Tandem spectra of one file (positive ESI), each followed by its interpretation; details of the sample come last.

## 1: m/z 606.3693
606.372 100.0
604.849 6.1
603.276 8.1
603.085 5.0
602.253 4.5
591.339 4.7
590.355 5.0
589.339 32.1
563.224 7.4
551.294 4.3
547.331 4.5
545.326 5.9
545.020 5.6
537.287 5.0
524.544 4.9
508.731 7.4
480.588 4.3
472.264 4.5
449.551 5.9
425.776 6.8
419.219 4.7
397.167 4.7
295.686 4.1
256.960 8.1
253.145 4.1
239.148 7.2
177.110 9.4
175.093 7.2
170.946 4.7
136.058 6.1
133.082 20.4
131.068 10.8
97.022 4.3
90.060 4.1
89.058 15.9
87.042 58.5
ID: The ion is C26H56NO14+. It comes off at 3.2 min.

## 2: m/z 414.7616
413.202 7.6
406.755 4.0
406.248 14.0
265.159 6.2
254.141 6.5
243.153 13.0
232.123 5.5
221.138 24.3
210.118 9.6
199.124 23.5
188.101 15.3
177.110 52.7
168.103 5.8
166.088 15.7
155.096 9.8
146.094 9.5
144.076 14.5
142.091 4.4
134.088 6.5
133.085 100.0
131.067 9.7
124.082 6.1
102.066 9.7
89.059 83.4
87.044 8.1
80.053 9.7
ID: Low-mass fragments fit 144.076 C5H10N3O2+, 89.059 C4H9O2+, 87.044 C4H7O2+. Often a marker: 89.059 (polyethylene glycol unit); isomers are possible. It comes off at 3.2 min.

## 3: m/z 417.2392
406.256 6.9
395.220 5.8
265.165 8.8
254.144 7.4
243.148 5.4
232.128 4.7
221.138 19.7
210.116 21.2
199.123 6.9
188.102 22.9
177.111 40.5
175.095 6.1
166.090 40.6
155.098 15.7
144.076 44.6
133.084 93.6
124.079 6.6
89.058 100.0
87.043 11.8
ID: Low-mass fragments fit 144.076 C5H10N3O2+, 89.058 C4H9O2+. Often a marker: 89.058 (polyethylene glycol unit); isomers are possible. It comes off at 3.3 min.

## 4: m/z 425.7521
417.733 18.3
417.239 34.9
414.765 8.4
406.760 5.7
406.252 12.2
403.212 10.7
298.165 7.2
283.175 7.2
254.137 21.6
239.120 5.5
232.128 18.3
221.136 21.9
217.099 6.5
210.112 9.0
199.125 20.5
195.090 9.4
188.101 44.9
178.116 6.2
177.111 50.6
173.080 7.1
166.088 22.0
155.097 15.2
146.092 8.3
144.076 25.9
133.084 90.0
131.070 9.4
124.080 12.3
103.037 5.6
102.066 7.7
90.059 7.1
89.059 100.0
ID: Low-mass fragments fit 146.092 C5H12N3O2+, 144.076 C5H10N3O2+, 102.066 C3H8N3O+, 89.059 C4H9O2+. Often a marker: 89.059 (polyethylene glycol unit); isomers are possible. It comes off at 3.3 min.

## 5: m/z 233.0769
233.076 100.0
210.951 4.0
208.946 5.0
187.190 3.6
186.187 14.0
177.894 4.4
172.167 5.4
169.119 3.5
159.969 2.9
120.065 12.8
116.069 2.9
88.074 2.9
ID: Ion formula probably C11H14NaO4+. This scan alone may not settle the call. It comes off at 3.3 min.

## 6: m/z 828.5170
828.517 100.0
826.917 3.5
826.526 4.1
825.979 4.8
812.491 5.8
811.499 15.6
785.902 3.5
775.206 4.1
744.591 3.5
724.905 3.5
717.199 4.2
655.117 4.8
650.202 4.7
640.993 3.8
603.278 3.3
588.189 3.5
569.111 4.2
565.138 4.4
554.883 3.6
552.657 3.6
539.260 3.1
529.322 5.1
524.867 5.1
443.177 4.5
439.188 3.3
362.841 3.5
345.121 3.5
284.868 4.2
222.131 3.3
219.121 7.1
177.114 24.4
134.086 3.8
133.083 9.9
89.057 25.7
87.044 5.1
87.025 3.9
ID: Ion formula probably C36H78NO19+. It comes off at 3.3 min.

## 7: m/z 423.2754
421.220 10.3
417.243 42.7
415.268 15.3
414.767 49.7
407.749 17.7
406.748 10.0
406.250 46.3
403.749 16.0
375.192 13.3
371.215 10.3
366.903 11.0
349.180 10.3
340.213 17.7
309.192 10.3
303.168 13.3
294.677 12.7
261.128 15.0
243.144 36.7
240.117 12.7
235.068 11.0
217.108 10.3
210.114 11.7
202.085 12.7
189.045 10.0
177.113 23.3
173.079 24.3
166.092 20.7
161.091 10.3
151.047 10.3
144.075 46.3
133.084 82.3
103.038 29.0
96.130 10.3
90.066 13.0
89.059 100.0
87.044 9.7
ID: Losses from the precursor: NH3 to 406.250. Low-mass fragments fit 103.038 C4H7O3+, 89.059 C4H9O2+, 87.044 C4H7O2+. Often a marker: 89.059 (polyethylene glycol unit); isomers are possible. It comes off at 3.3 min.

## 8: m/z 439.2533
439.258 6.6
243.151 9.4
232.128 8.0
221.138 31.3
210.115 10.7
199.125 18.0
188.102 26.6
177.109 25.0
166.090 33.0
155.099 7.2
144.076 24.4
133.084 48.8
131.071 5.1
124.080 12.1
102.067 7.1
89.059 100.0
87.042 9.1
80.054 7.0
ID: Ion formula probably C20H39O10+. Another ion of the same compound would help confirm this. Much of the strong signal is not assigned to this ion. It comes off at 3.3 min.

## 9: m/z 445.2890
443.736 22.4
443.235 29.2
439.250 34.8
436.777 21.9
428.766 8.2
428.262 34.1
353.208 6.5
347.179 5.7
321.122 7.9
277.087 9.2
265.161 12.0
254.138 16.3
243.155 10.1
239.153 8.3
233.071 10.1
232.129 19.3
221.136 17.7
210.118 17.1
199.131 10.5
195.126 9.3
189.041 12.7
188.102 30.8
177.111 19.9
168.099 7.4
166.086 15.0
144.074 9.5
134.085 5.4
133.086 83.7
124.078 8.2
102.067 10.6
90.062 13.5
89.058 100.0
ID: Losses from the precursor: NH3 to 428.262. Low-mass fragments fit 89.058 C4H9O2+. Often a marker: 89.058 (polyethylene glycol unit); isomers are possible. It comes off at 3.3 min.

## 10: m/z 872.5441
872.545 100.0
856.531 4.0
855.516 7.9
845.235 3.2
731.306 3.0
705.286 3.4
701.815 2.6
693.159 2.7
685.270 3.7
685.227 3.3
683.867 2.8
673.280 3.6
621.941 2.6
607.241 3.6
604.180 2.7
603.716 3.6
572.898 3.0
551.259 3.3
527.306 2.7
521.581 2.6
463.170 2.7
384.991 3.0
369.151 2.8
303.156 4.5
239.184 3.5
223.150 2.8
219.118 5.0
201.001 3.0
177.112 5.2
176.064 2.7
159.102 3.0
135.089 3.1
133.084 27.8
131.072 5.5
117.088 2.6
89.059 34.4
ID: [M+NH4]+ of C38H78O20, probably OCCOCCOCCOCCOCCOCCOCCOCCOCCOCCOCCOCCOCCOCCOCCOCCOCCOCCOCCO. It comes off at 3.3 min.

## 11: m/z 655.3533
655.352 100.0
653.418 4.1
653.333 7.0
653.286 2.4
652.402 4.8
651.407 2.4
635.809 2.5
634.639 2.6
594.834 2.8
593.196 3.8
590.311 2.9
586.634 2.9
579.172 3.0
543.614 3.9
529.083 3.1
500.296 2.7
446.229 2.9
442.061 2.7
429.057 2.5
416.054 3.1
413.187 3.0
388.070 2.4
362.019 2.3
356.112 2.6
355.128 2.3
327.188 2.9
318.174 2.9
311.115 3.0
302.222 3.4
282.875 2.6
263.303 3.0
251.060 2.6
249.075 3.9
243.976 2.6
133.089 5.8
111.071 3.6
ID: Ion formula probably C28H56NaO15+. Another ion of the same compound would help confirm this. It comes off at 3.3 min.

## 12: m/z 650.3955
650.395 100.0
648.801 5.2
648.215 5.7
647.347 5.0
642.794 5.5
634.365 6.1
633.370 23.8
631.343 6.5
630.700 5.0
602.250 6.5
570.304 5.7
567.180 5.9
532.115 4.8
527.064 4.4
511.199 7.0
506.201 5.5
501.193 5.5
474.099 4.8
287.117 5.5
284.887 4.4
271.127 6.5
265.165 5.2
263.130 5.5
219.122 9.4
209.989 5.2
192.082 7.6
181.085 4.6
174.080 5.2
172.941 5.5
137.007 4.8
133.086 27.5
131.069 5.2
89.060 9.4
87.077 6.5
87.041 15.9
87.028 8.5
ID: Ion formula probably C28H60NO15+. It comes off at 3.3 min.

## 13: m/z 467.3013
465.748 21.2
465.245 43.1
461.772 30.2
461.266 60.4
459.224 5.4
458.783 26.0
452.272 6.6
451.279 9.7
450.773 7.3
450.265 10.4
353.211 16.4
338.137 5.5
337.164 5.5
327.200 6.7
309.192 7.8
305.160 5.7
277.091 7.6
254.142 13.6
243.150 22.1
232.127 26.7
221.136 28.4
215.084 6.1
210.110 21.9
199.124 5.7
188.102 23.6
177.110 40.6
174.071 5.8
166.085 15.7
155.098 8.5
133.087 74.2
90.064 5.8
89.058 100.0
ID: Ion formula probably C26H43O7+. This scan alone may not settle the call. Much of the strong signal is not assigned to this ion. It comes off at 3.3 min.

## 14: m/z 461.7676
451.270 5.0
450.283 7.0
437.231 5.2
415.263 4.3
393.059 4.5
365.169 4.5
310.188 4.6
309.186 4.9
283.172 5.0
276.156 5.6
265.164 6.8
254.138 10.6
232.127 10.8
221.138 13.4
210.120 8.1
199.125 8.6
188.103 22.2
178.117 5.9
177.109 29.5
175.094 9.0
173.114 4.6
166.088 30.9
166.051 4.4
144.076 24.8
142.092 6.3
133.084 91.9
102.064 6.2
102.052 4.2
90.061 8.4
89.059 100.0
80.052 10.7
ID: Low-mass fragments fit 144.076 C5H10N3O2+, 89.059 C4H9O2+. Often a marker: 89.059 (polyethylene glycol unit); isomers are possible. It comes off at 3.3 min.

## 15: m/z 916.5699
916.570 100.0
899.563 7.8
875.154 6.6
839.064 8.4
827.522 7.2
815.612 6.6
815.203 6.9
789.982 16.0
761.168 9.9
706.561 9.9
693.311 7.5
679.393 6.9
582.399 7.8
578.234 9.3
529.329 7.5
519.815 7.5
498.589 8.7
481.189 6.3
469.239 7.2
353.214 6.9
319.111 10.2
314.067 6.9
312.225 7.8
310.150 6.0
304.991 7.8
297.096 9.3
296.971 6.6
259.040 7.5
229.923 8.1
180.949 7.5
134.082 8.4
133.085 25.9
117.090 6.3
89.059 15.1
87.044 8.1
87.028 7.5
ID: Ion formula probably C40H86NO21+. This scan alone may not settle the call. It comes off at 3.3 min.

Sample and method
Organism or sample type: Homo sapiens
Mass spectrometer: maXis
Study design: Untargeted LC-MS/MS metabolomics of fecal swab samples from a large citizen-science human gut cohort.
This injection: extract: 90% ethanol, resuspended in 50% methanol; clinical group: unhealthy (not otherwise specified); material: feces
Dataset: AmericanGut3K dataset
